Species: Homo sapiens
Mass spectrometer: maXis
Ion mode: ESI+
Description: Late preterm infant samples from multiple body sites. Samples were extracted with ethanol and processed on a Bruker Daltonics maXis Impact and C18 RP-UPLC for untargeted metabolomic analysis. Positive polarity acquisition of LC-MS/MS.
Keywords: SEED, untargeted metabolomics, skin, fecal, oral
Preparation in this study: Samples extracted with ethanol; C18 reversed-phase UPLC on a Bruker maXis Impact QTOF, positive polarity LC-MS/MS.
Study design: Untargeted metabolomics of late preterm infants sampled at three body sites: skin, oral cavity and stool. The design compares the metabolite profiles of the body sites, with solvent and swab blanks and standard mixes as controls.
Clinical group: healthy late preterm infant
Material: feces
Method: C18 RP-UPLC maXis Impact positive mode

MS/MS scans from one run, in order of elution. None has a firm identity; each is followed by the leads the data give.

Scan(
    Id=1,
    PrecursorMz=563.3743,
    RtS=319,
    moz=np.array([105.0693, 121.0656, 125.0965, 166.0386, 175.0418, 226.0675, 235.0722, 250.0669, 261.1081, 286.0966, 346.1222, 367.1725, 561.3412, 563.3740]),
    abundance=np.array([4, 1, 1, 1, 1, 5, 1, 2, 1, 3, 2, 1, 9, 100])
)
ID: Low-mass fragments fit 125.0965 C8H13O+, 121.0656 C8H9O+, 105.0693 C8H9+.

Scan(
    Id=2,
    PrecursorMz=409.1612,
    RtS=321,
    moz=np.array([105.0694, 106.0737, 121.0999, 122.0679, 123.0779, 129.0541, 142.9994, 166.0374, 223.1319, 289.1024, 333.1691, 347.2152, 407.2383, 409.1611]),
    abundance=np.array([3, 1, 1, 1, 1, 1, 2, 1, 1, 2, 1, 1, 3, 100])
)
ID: Best ion formula, uncertain: C22H26NaO6+.

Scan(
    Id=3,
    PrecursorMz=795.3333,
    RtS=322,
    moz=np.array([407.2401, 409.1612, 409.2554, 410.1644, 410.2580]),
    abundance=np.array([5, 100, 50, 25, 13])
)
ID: Best ion formula, uncertain: C44H52NaO12+. Another ion of the same compound would help confirm this. Estimated probability 0.71.

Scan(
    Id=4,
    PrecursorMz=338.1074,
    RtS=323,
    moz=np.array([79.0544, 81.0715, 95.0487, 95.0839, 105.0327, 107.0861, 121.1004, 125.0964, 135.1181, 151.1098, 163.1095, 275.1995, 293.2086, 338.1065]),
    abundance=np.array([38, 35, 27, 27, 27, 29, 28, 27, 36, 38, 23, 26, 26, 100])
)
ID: Best ion formula, uncertain: C18H18NaO5+. What was isolated is the M+1 isotope of that ion.

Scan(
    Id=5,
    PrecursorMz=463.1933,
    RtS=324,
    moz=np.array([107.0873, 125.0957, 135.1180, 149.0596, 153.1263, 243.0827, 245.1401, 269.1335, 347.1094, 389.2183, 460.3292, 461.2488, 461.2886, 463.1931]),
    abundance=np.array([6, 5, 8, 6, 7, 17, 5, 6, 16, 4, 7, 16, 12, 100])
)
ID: Best ion formula, uncertain: C22H32NaO9+. This scan alone may not settle the call.

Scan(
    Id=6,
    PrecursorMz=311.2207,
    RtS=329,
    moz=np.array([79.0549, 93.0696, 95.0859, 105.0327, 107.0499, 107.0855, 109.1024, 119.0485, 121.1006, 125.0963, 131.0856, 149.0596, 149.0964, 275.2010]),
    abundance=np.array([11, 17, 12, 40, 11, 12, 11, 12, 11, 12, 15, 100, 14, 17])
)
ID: Ion formula C18H31O4+; adduct and structure open. This scan alone may not settle the call. Estimated probability 0.97.
Peak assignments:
  79.0549 C6H7+
  93.0696 C7H9+
  95.0859 C7H11+
  105.0327 C7H5O+
  107.0499 C7H7O+
  107.0855 C8H11+
  119.0485 C8H7O+
  121.1006 C9H13+
  125.0963 C8H13O+
  131.0856 C10H11+
  149.0596 C9H9O2+
  149.0964 C10H13O+
  275.2010 C18H27O2+

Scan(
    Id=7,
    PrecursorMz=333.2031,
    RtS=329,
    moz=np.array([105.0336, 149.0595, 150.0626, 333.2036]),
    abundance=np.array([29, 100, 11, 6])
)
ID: Best ion formula, uncertain: C20H29O4+. This scan alone may not settle the call. Estimated probability 0.82.
Peak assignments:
  105.0336 C7H5O+
  149.0595 C9H9O2+
  333.2036 C20H29O4+ (precursor)

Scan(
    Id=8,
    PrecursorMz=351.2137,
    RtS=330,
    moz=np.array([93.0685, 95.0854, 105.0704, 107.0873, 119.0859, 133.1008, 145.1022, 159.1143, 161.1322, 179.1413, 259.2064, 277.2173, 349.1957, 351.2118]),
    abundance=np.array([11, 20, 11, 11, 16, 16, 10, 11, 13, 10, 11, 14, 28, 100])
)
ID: Low-mass fragments fit 161.1322 C12H17+, 133.1008 C10H13+, 119.0859 C9H11+, 105.0704 C8H9+, 95.0854 C7H11+. Tentative formulas, best first: C18H32NaO5+ (score 0.25, explains 86%).
